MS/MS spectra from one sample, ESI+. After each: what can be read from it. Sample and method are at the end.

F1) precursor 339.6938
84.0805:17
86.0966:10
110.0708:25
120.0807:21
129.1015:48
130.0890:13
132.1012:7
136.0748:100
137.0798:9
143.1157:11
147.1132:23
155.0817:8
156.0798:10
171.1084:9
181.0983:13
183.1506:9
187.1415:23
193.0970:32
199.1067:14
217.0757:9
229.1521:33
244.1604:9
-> Low-mass fragments fit 120.0807 C8H10N+, 86.0966 C5H12N+, 84.0805 C5H10N+. Commonly read as 120.0807 (phenylalanine immonium), 84.0805 (lysine or pipecolate immonium), though other structures fit. Observed at 216 s.

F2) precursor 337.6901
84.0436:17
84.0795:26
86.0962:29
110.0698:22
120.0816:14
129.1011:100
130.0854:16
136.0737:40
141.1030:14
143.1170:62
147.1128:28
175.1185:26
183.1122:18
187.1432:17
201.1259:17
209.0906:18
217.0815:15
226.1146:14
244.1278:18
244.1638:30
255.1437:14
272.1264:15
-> Low-mass fragments fit 120.0816 C8H10N+, 86.0962 C5H12N+, 84.0795 C5H10N+. Commonly read as 86.0962 (leucine or isoleucine immonium), 84.0795 (lysine or pipecolate immonium), though other structures fit. Observed at 218 s.

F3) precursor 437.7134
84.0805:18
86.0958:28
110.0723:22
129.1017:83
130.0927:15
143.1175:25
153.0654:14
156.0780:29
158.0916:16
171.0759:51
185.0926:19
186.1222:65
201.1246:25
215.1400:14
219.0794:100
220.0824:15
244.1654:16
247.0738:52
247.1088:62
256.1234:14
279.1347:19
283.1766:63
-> Low-mass fragments fit 86.0958 C5H12N+, 84.0805 C5H10N+. Commonly read as 86.0958 (leucine or isoleucine immonium), 84.0805 (lysine or pipecolate immonium), though other structures fit. Observed at 218 s.

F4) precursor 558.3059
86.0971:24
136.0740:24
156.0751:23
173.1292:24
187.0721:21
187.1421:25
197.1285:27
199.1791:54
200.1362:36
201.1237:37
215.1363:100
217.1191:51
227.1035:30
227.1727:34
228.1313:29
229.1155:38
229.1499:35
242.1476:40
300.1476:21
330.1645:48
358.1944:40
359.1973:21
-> Low-mass fragments fit 86.0971 C5H12N+. Commonly read as 86.0971 (leucine or isoleucine immonium), though other structures fit. Observed at 218 s.

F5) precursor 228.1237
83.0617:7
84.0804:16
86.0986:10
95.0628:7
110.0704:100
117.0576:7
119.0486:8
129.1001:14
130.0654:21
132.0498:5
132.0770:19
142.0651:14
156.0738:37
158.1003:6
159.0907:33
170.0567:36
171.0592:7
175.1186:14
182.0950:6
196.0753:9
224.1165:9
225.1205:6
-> Low-mass fragments fit 84.0804 C5H10N+. Commonly read as 84.0804 (lysine or pipecolate immonium), though other structures fit. Observed at 219 s.

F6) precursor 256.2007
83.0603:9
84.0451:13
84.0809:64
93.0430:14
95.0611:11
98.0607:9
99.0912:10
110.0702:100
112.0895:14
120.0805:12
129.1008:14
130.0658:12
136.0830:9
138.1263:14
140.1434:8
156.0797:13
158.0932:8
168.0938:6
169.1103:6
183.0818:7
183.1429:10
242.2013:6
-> Formula candidates: C13H26N3O2+ (74% of fragment height). Low-mass fragments fit 140.1434 C9H18N+, 99.0912 C5H11N2+, 98.0607 C5H8NO+, 95.0611 C5H7N2+, 84.0809 C5H10N+, 84.0451 C4H6NO+, 83.0603 C4H7N2+. Commonly read as 84.0809 (lysine or pipecolate immonium), though other structures fit. Observed at 223 s.

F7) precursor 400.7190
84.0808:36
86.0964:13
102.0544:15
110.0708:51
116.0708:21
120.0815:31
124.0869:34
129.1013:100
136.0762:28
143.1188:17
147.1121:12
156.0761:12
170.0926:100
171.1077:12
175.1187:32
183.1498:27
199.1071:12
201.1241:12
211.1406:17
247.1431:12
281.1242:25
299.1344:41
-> Low-mass fragments fit 147.1121 C6H15N2O2+, 143.1188 C7H15N2O+, 136.0762 C8H10NO+, 120.0815 C8H10N+, 116.0708 C5H10NO2+, 102.0544 C4H8NO2+, 86.0964 C5H12N+, 84.0808 C5H10N+. Commonly read as 136.0762 (tyrosine immonium), 120.0815 (phenylalanine immonium), 84.0808 (lysine or pipecolate immonium), though other structures fit. Observed at 225 s.

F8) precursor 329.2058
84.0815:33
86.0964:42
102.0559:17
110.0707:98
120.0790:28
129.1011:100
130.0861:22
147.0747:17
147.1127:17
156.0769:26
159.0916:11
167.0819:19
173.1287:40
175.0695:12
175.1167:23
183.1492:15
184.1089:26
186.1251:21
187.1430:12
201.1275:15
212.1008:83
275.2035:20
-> Losses from the precursor: C6H10O4 to 183.1492. Low-mass fragments fit 102.0559 C4H8NO2+, 86.0964 C5H12N+, 84.0815 C5H10N+. Commonly read as 86.0964 (leucine or isoleucine immonium), 84.0815 (lysine or pipecolate immonium), though other structures fit. Observed at 226 s.

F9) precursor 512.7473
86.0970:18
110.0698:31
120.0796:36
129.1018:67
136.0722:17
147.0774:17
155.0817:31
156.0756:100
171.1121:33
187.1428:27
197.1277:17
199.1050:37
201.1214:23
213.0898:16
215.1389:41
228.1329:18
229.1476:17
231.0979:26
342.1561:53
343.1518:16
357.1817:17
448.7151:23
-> Low-mass fragments fit 86.0970 C5H12N+. Commonly read as 86.0970 (leucine or isoleucine immonium), though other structures fit. Observed at 226 s.

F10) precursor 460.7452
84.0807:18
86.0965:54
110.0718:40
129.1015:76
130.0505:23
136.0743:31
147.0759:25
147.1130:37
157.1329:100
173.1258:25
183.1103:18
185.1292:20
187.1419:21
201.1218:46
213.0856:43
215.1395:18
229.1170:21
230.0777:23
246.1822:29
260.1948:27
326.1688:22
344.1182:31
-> Low-mass fragments fit 86.0965 C5H12N+, 84.0807 C5H10N+. Commonly read as 86.0965 (leucine or isoleucine immonium), 84.0807 (lysine or pipecolate immonium), though other structures fit. Observed at 229 s.

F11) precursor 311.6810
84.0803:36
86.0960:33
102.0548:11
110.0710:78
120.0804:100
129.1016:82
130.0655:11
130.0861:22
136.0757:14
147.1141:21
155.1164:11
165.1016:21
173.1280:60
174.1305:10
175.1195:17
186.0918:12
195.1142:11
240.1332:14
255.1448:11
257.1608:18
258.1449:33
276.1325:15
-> Low-mass fragments fit 102.0548 C4H8NO2+, 86.0960 C5H12N+, 84.0803 C5H10N+. Commonly read as 86.0960 (leucine or isoleucine immonium), 84.0803 (lysine or pipecolate immonium), though other structures fit. Observed at 229 s.

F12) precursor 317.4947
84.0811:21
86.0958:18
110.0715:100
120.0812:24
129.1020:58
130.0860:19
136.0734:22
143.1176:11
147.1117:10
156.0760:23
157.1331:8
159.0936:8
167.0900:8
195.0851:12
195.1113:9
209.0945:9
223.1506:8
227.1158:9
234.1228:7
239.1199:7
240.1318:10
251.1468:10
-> Low-mass fragments fit 86.0958 C5H12N+, 84.0811 C5H10N+. Commonly read as 86.0958 (leucine or isoleucine immonium), 84.0811 (lysine or pipecolate immonium), though other structures fit. Observed at 231 s.

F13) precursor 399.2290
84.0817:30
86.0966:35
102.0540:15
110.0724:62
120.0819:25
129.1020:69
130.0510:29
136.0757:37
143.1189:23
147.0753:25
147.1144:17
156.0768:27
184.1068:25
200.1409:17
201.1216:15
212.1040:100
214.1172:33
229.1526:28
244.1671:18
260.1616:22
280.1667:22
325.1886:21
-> Low-mass fragments fit 147.0753 C5H11N2O3+, 102.0540 C4H8NO2+, 86.0966 C5H12N+, 84.0817 C5H10N+. Commonly read as 86.0966 (leucine or isoleucine immonium), 84.0817 (lysine or pipecolate immonium), though other structures fit. Observed at 232 s.

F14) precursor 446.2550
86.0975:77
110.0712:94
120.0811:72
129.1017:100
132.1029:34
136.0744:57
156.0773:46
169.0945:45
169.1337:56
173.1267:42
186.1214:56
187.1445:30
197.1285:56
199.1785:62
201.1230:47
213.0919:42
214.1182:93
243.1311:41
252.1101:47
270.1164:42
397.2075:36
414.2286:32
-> Losses from the precursor: CH4O to 414.2286. Low-mass fragments fit 120.0811 C8H10N+, 86.0975 C5H12N+. Commonly read as 120.0811 (phenylalanine immonium), 86.0975 (leucine or isoleucine immonium), though other structures fit. Observed at 232 s.

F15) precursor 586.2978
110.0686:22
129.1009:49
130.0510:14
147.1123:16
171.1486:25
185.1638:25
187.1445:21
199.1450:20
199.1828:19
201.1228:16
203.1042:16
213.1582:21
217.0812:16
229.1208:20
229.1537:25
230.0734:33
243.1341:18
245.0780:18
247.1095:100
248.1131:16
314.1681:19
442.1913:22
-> Unassigned. Observed at 234 s.

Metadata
Sample origin: Mus musculus
Acquired on: maXis
This injection: material: duodenum; treatment: gavage of phenylalanocholic, leucocholic and tyrosocholic acid mix; method: C18 reverse phase, ESI positive, maXis Impact HD; health: healthy; extract: methanol-water (7:3); background: antibiotic treated (ampicillin, vancomycin, neomycin, metronidazole)
Title: Antibiotic Mice All Tissue
